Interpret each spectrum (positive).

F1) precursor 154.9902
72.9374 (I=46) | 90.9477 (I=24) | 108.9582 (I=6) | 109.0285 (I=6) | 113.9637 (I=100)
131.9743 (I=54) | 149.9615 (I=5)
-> Reads as inorganic or metal-containing ion. Elutes at 715 s.

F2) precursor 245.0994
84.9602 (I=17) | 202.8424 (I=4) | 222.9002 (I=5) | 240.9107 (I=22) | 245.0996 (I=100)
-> Reads as inorganic or metal-containing ion. A better scan would help confirm this. Elutes at 715 s.

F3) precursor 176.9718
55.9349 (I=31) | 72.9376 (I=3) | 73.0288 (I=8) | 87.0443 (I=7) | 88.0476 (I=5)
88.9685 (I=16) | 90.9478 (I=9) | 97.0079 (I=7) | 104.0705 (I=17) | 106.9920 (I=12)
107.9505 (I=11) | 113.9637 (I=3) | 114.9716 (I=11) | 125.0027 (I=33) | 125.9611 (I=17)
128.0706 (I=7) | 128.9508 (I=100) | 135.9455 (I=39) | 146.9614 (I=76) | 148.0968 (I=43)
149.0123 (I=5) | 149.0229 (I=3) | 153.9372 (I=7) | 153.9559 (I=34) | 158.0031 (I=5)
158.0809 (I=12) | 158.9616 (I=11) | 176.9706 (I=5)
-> Reads as inorganic or metal-containing ion. Elutes at 715 s.

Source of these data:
Mass spectrometer: Q Exactive
Study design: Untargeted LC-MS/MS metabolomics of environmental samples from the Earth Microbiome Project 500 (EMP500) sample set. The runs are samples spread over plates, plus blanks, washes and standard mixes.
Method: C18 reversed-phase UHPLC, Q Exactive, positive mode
Run type: blank
Data set: EMP 500 Metabolomics
